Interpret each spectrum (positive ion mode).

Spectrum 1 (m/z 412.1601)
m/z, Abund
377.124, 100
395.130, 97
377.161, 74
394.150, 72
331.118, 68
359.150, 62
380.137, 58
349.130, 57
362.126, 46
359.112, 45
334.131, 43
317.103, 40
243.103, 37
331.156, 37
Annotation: Neutral losses: H2O to 394.150, H2O + NH3 to 377.124. Formula: undetermined. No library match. Observed at 4.3 min.

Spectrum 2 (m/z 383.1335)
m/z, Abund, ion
383.132, 100, precursor
365.170, 48, 
365.128, 42, 
319.119, 38, C17H19O6+ loss of CH2O2 + H2O
337.129, 35, C17H21O7+ loss of CH2O2
287.093, 32, C16H15O5+ loss of C2H8O4
305.104, 32, C16H17O6+ loss of C2H6O3
231.102, 29, C14H15O3+
351.115, 29, 
273.114, 29, 
259.096, 29, C15H15O4+
189.091, 27, C12H13O2+
301.108, 25, C17H17O5+ loss of CH6O4
351.157, 24, 
Annotation: Ion C18H23O9+, likely [M+H]+ of C18H22O9; structure open. Observed at 4.3 min.

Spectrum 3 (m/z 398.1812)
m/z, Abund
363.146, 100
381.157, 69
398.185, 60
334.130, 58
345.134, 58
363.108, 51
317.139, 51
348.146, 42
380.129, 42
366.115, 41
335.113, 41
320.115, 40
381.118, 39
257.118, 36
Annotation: Neutral losses: H2O + NH3 to 363.146. Formula candidates: C20H32NO3S2+ (63% of fragment height). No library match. Observed at 4.4 min.

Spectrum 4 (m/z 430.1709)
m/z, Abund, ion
395.132, 100, 
377.120, 60, 
335.113, 58, C17H19O7+ loss of C2H9NO3
349.129, 58, C18H21O7+ loss of CH7NO3
413.146, 47, C19H25O10+ loss of NH3
317.103, 47, C17H17O6+
367.140, 46, C18H23O8+ loss of CH5NO2
363.108, 44, C18H19O8+ loss of CH9NO2
331.117, 42, C18H19O6+ loss of CH9NO4
289.107, 41, C16H17O5+
117.055, 41, C5H9O3+
381.118, 36, C18H21O9+ loss of CH7NO
345.097, 33, C18H17O7+ loss of CH11NO3
257.082, 31, 
Annotation: Ion formula C19H28NO10+; adduct and structure open. Observed at 4.4 min.

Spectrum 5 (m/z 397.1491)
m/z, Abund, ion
397.151, 100, precursor
379.144, 37, 
333.139, 29, 
273.113, 28, C16H17O4+
365.132, 27, 
301.108, 25, C17H17O5+ loss of C2H8O4
319.120, 25, 
315.123, 23, C18H19O5+ loss of CH6O4
351.151, 22, 
361.130, 22, C19H21O7+ loss of 2 H2O
347.119, 22, 
291.131, 21, 
255.102, 21, C16H15O3+
259.096, 19, C15H15O4+
Annotation: Ion C19H25O9+, likely [M+H]+ of C19H24O9; structure open. Observed at 4.5 min.

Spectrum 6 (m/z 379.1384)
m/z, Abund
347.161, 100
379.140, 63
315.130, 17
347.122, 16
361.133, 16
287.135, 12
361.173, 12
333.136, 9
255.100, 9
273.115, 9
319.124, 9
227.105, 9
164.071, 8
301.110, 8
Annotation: Ion formula C19H23O8+; adduct and structure open. A better scan would help confirm this. Observed at 4.6 min.

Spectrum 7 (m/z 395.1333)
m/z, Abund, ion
395.134, 100, precursor
377.125, 25, C19H21O8+ loss of H2O
363.155, 24, 
377.166, 20, 
331.120, 19, 
271.096, 16, C16H15O4+
243.102, 16, C15H15O3+
363.114, 15, 
299.129, 15, C18H19O4+ loss of CH4O5
215.107, 14, C14H15O2+
303.127, 13, 
313.145, 13, 
201.091, 13, C13H13O2+
289.109, 13, C16H17O5+
Annotation: Ion C19H23O9+, likely [M+H]+ of C19H22O9; structure open. Observed at 4.6 min.

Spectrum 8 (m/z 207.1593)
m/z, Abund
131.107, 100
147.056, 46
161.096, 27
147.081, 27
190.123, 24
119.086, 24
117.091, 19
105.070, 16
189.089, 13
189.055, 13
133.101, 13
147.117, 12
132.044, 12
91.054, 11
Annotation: Ion C10H23O4+, likely [M+H]+ of C10H22O4; structure open. Observed at 4.6 min.

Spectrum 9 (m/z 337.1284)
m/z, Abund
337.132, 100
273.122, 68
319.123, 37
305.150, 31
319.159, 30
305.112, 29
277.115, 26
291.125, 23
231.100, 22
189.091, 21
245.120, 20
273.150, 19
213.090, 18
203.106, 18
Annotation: Ion formula C17H21O7+; adduct and structure open. A better scan would help confirm this. Observed at 4.7 min.

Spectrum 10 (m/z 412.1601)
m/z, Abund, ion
377.161, 100, 
377.123, 87, C19H21O8+ loss of H2O + NH3
395.127, 73, 
380.134, 68, C18H22NO8+ loss of CH4O
359.150, 68, 
349.129, 56, C18H21O7+ loss of CH5NO2
334.130, 54, C17H20NO6+ loss of C2H6O3
395.182, 52, 
394.149, 51, C19H24NO8+ loss of H2O
331.118, 51, C18H19O6+ loss of CH7NO3
155.070, 50, C8H11O3+
331.154, 47, 
359.112, 46, C19H19O7+ loss of 2 H2O + NH3
313.144, 45, 
Annotation: Ion formula C19H26NO9+; adduct and structure open. Observed at 4.7 min.

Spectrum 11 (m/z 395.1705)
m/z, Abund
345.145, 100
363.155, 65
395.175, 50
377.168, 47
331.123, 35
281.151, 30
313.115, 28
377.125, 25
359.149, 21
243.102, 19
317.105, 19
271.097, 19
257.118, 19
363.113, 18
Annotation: Best ion formula, uncertain: C20H27O8+. A better scan would help confirm this. Observed at 4.8 min.

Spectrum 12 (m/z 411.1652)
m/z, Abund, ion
411.167, 100, precursor
393.160, 47, 
379.151, 36, 
315.124, 34, C18H19O5+ loss of C2H8O4
333.137, 34, 
347.154, 33, 
287.129, 32, C17H19O4+
241.123, 32, C16H17O2+
269.118, 31, C17H17O3+
361.134, 29, 
227.107, 29, C15H15O2+
329.139, 28, C19H21O5+ loss of CH6O4
259.095, 28, 
273.113, 27, C16H17O4+
Annotation: Best ion formula, uncertain: C20H27O9+. Observed at 4.8 min.

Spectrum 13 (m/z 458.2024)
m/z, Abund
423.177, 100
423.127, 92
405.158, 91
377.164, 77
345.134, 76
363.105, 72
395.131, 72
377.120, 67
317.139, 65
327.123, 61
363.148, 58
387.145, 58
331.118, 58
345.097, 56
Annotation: Ion C21H32NO10+, likely [M+NH4]+ of C21H28O10; structure open. Observed at 4.8 min.

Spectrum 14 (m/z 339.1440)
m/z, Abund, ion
339.145, 100, precursor
321.136, 57, 
275.129, 48, C16H19O4+ loss of CH2O2 + H2O
307.127, 45, 
215.107, 41, C14H15O2+
261.113, 41, C15H17O4+ loss of C2H6O3
201.091, 37, C13H13O2+
293.140, 36, C16H21O5+ loss of CH2O2
173.096, 35, C12H13O+
233.117, 34, 
303.124, 32, C17H19O5+ loss of 2 H2O
243.102, 31, C15H15O3+ loss of C2H8O4
257.117, 29, C16H17O3+ loss of CH6O4
279.128, 29, 
Annotation: Ion C17H23O7+, likely [M+H]+ of C17H22O7; structure open. Observed at 4.9 min.

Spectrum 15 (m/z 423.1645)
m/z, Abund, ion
423.167, 100, precursor
405.159, 36, 
391.147, 32, 
345.136, 25, 
299.128, 19, C18H19O4+
327.124, 19, C19H19O5+ loss of C2H8O4
373.134, 17, 
387.146, 17, 
359.155, 17, 
377.164, 16, 
281.118, 16, C18H17O3+
285.113, 14, C17H17O4+
211.112, 14, C15H15O+
201.091, 13, C13H13O2+
Annotation: Best ion formula, uncertain: C21H27O9+. Observed at 4.9 min.

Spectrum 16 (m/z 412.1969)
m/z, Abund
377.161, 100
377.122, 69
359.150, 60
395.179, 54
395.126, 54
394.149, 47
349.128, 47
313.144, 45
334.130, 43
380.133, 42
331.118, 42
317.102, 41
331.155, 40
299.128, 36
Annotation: Neutral losses: H2O + NH3 to 377.161. Formula: undetermined. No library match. Observed at 5.0 min.

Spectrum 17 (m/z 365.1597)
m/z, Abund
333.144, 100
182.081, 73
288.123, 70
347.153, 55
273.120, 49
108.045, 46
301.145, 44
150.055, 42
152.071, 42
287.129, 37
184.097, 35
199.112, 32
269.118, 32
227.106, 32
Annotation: Neutral losses: CH2O2 + H2O to 301.145. Small ions: 152.071 C8H10NO2+, 108.045 C6H6NO+. Formula: undetermined. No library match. Observed at 5.0 min.

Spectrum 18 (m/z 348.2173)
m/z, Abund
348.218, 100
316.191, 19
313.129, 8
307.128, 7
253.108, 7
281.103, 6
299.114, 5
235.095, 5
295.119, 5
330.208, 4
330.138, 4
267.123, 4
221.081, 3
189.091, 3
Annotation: Best ion formula, uncertain: C20H30NO4+. Observed at 5.0 min.

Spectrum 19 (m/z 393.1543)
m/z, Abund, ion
393.156, 100, precursor
375.148, 28, 
361.138, 22, 
269.118, 17, C17H17O3+
329.139, 15, C19H21O5+ loss of CH2O2 + H2O
347.150, 15, C19H23O6+ loss of CH2O2
295.247, 15, 
283.134, 15, C18H19O3+
315.125, 15, 
241.122, 14, C16H17O2+
357.134, 14, C20H21O6+ loss of 2 H2O
227.107, 12, C15H15O2+
297.113, 12, C18H17O4+ loss of C2H8O4
287.129, 12, C17H19O4+
Annotation: Best ion formula, uncertain: C20H25O8+. Observed at 5.0 min.

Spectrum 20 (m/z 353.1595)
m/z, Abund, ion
353.160, 100, precursor
335.151, 54, 
321.146, 42, 
317.139, 42, C18H21O5+ loss of 2 H2O
289.144, 41, C17H21O4+ loss of CH2O2 + H2O
215.107, 40, C14H15O2+
201.091, 40, C13H13O2+
229.086, 38, 
173.097, 37, C12H13O+
229.122, 36, C15H17O2+
275.129, 36, C16H19O4+ loss of C2H6O3
257.118, 34, C16H17O3+ loss of C2H8O4
261.111, 33, 
275.093, 33, 
Annotation: Ion formula C18H25O7+; adduct and structure open. Observed at 5.1 min.

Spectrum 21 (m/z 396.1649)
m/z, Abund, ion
364.140, 100, C18H22NO7+ loss of CH4O
332.114, 97, C17H18NO6+ loss of C2H8O2
286.108, 70, C16H16NO4+
396.167, 62, precursor
379.136, 61, 
361.129, 59, C19H21O7+ loss of H2O + NH3
378.154, 50, 
361.166, 36, 
333.134, 34, C18H21O6+ loss of CH5NO2
346.131, 31, 
217.122, 30, C14H17O2+
304.119, 30, C16H18NO5+ loss of C3H8O3
315.123, 30, C18H19O5+ loss of CH7NO3
343.155, 30, 
Annotation: Best ion formula, uncertain: C19H26NO8+. Observed at 5.1 min.

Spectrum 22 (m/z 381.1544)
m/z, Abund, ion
381.156, 100, precursor
363.147, 41, 
349.138, 39, 
349.095, 34, 
317.140, 32, C18H21O5+ loss of CH2O2 + H2O
303.126, 28, 
257.118, 25, C16H17O3+
215.107, 23, C14H15O2+
243.102, 23, C15H15O3+
345.134, 23, C19H21O6+ loss of 2 H2O
285.113, 22, C17H17O4+ loss of C2H8O4
271.133, 20, C17H19O3+
331.122, 20, 
201.091, 19, C13H13O2+
Annotation: Best ion formula, uncertain: C19H25O8+. Observed at 5.1 min.
Ranked candidates for C19H24O8 [M+H]+: Cedronolactone E, CC1C(O)C2=C3C(C)(CC4OC(=O)C(O)C1C34CO)C1OC(=O)CC1(C)O2, p=0.13; other, p=0.87

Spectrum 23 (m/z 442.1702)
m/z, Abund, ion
407.125, 100, 
407.172, 66, 
329.138, 62, C19H21O5+
389.165, 60, 
347.112, 59, C18H19O7+ loss of C2H9NO3
361.127, 59, 
425.137, 54, 
379.136, 54, 
389.116, 53, 
301.107, 51, C17H17O5+
393.115, 50, 
361.167, 46, 
442.166, 42, precursor
375.104, 41, 
Annotation: Ion formula C20H28NO10+; adduct and structure open. Observed at 5.1 min.

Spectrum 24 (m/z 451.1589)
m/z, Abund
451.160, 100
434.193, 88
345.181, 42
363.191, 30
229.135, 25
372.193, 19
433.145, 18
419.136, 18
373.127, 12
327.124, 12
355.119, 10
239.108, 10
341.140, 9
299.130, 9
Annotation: Ion formula C22H27O10+; adduct and structure open. A better scan would help confirm this. Some main peaks are unassigned, so the spectrum may be mixed. Observed at 5.1 min.

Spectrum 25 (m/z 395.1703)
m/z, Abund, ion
395.173, 100, precursor
377.162, 54, 
271.133, 45, C17H19O3+
331.155, 42, C19H23O5+ loss of CH2O2 + H2O
377.124, 41, 
257.118, 40, C16H17O3+
299.129, 39, C18H19O4+ loss of C2H8O4
243.102, 37, C15H15O3+
363.154, 37, 
271.098, 36, 
317.140, 36, C18H21O5+ loss of C2H6O3
215.107, 36, C14H15O2+
359.151, 35, 
363.111, 35, 
Annotation: Ion C20H27O8+, likely [M+H]+ of C20H26O8; structure open. Observed at 5.2 min.
Ranked candidates for C20H26O8 [M+H]+: COC(=O)C(C)C1OC(=O)C=C2C1C(O)C1OC(=O)C3(C)CCC(O)C2(C)C13, p=0.15; C=C1CC2OC(=O)C(C)C2C(CC(=O)O)(C(=O)OC)C1CCC(C)=CC(=O)O, p=0.13; other, p=0.72

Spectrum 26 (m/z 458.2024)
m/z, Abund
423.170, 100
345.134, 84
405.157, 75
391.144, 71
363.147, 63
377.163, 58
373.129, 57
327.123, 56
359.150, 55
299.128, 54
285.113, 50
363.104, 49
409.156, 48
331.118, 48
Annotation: Ion formula C21H32NO10+; adduct and structure open. Another ion of the same compound would help confirm this. Observed at 5.2 min.

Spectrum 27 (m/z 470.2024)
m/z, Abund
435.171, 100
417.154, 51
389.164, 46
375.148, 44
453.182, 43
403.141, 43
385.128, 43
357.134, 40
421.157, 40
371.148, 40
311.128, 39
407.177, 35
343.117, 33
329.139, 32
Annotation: Ion C22H32NO10+, likely [M+NH4]+ of C22H28O10; structure open. Observed at 5.3 min.

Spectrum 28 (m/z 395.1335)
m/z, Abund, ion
395.132, 100, precursor
377.162, 23, 
359.150, 20, 
271.134, 20, C17H19O3+
317.140, 19, C18H21O5+ loss of CH2O4
299.128, 17, C18H19O4+ loss of CH4O5
331.155, 17, 
363.153, 16, 
257.117, 14, C16H17O3+
317.103, 14, C17H17O6+ loss of C2H6O3
215.107, 14, C14H15O2+
331.120, 14, C18H19O6+ loss of CH2O2 + H2O
303.124, 14, C17H19O5+ loss of C2H4O4
377.124, 14, C19H21O8+ loss of H2O
Annotation: Ion C19H23O9+, likely [M+H]+ of C19H22O9; structure open. Observed at 5.3 min.

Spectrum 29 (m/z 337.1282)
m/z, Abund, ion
337.128, 100, precursor
319.156, 33, 
305.149, 29, 
319.120, 28, 
231.101, 27, C14H15O3+
245.115, 25, 
259.134, 24, C16H19O3+ loss of CH2O4
259.098, 23, C15H15O4+ loss of C2H6O3
189.091, 22, C12H13O2+
291.124, 22, 
273.149, 22, 
305.109, 21, 
301.144, 21, 
203.106, 21, C13H15O2+
Annotation: Ion formula C17H21O7+; adduct and structure open. A better scan would help confirm this. Observed at 5.3 min.

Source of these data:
Source given for the study: environmental samples
MS platform: Q Exactive
Study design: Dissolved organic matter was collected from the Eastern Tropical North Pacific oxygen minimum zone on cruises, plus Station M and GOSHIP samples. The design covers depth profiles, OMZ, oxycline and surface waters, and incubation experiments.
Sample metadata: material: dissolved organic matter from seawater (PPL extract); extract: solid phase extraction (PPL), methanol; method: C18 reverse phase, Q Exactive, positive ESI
Title: Lab ETNP 2017 and 2018
